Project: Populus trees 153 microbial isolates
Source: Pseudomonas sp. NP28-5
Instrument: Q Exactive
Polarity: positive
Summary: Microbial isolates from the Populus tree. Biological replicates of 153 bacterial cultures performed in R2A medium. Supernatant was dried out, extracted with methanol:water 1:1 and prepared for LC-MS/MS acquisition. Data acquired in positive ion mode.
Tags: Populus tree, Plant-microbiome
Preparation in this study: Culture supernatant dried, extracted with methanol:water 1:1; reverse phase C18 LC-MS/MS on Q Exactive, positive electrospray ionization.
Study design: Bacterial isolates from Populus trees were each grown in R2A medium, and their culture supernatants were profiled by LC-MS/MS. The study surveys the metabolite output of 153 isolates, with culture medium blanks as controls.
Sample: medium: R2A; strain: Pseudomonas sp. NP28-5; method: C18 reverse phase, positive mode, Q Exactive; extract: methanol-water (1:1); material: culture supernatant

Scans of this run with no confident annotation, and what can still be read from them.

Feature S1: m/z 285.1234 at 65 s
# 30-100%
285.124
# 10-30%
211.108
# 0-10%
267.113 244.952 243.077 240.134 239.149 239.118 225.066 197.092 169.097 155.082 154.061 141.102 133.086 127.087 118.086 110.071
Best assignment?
Precursor loses H2O to 267.113, C3H6 to 243.077, CH2O2 to 239.118. Assigned ions: 155.082 C7H11N2O2+, 127.087 C6H11N2O+. C16H17N2O3+; most likely C16H16N2O3 as [M+H]+. No structure assigned.

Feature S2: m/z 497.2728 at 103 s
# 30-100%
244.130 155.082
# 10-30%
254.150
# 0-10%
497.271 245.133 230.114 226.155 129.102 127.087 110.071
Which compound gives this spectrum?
Small ions: 155.082 C7H11N2O2+. Formula candidates: C22H37N6O7+ (score 0.25, explains 100%).

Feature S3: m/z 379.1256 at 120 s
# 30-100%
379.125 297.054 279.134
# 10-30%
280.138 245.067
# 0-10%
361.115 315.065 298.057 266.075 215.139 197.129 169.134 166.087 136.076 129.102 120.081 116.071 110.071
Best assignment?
Precursor loses H2O to 361.115. Small ions: 169.134 C9H17N2O+, 166.087 C9H12NO2+, 120.081 C8H10N+, 116.071 C5H10NO2+, 110.071 C5H8N3+. Commonly read as 120.081 (phenylalanine immonium), though other structures fit.

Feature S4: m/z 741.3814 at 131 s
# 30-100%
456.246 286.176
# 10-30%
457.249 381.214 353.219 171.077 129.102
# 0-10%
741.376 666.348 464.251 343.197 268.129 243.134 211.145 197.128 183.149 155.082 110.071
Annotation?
Small ions: 171.077 C7H11N2O3+, 155.082 C7H11N2O2+, 110.071 C5H8N3+.

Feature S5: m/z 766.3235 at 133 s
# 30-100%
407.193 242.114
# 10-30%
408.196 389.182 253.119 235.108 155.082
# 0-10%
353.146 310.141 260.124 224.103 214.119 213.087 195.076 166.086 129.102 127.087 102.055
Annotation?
Small ions: 155.082 C7H11N2O2+, 127.087 C6H11N2O+, 102.055 C4H8NO2+.

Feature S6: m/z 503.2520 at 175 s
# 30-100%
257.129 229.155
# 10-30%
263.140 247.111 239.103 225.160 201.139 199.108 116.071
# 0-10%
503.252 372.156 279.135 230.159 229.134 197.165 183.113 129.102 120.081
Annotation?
Small ions: 120.081 C8H10N+, 116.071 C5H10NO2+. Formula candidates: C23H40N2O8P+ (score 0.42, explains 94%).

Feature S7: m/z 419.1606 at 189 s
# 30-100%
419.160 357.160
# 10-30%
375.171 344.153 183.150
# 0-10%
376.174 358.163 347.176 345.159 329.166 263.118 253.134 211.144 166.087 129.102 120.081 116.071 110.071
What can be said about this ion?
Precursor loses CO2 to 375.171, C2H2O3 to 345.159. Fragments: 375.171 C23H23N2O3+, 357.160 C23H21N2O2+, 253.134 C16H17N2O+. Ion formula probably C24H23N2O5+. Class: Camptothecins.
Candidates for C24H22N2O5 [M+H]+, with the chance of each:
  O=C(Cc1ccccc1)NC(C(=O)O)C(O)c1ccc(N=Cc2ccccc2O)cc1 10%
  CCC1(O)C(=O)OCc2c1cc1n(c2=O)Cc2c-1nc1ccc(CO)c3c1c2CCC3 5%
  CCC1(O)C(=O)OCc2c1cc1n(c2=O)Cc2cc3cccc(CCC(C)=O)c3nc2-1 3%
  none of these 82%

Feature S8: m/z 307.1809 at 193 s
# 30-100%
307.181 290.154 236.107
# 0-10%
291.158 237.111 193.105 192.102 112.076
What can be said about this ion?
Precursor loses NH3 to 290.154. Main product ions: 290.154 C20H20NO+, 236.107 C16H14NO+. Ion formula probably C20H23N2O+.

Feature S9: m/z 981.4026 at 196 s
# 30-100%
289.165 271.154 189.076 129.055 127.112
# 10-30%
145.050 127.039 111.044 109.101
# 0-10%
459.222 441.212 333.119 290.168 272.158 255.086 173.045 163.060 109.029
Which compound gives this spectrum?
Small ions: 145.050 C6H9O4+, 129.055 C6H9O3+, 127.112 C8H15O+, 127.039 C6H7O3+, 111.044 C6H7O2+.

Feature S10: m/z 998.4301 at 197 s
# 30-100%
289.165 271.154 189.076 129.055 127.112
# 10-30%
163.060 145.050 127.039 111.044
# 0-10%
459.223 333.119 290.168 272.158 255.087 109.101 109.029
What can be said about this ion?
Small ions: 145.050 C6H9O4+, 129.055 C6H9O3+, 127.112 C8H15O+, 127.039 C6H7O3+, 111.044 C6H7O2+.

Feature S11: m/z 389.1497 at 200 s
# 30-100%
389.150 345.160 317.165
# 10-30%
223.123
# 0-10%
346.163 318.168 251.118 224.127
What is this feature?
Precursor loses CO2 to 345.160. Formula candidates: C23H21N2O4+ (score 0.75, explains 80%). If right, neutral C23H20N2O4, [M+H]+. Under C23H21N2O4+: assigned ions: 345.160 C22H21N2O2+, 317.165 C21H21N2O+, 223.123 C15H15N2+.

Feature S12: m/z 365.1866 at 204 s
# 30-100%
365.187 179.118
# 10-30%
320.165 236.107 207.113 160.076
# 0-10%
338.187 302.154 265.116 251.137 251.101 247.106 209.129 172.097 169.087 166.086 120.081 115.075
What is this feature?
Precursor loses CH3NO to 320.165. Formula candidates: C22H25N2O3+ (score 0.56, explains 77%). If right, neutral C22H24N2O3, [M+H]+. Under C22H25N2O3+: main product ions: 207.113 C11H15N2O2+, 179.118 C10H15N2O+.

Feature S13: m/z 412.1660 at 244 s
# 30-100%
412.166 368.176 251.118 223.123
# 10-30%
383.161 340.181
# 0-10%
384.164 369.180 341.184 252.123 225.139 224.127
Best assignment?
Precursor loses CO2 to 368.176. Main product ions: 251.118 C16H15N2O+, 223.123 C15H15N2+. Ion formula probably C25H22N3O3+.

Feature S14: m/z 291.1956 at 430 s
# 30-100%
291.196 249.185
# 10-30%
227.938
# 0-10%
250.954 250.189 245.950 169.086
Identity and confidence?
Precursor loses C2H2O to 249.185. Peaks explained: 249.185 C16H25O2+, 169.086 C9H13O3+. Tentatively Octinoxate, CCCCC(CC)COC(=O)C=Cc1ccc(OC)cc1 or a related isomer (C18H26O3, [M+H]+).
Candidates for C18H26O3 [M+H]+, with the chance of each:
  Octinoxate, CCCCC(CC)COC(=O)C=Cc1ccc(OC)cc1 43%
  none of these 57%

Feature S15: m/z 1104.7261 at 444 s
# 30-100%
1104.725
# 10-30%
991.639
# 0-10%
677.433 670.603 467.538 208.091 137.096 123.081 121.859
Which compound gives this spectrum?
C54H99N9NaO13+; most likely C54H99N9O13 as [M+Na]+. No structure assigned. This ion alone may not settle the call.

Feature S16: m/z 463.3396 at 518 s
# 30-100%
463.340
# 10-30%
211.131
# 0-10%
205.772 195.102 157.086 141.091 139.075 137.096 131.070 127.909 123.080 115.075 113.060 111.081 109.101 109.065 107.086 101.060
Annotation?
Small ions: 123.080 C8H11O+, 115.075 C6H11O2+, 113.060 C6H9O2+, 111.081 C7H11O+, 109.065 C7H9O+.
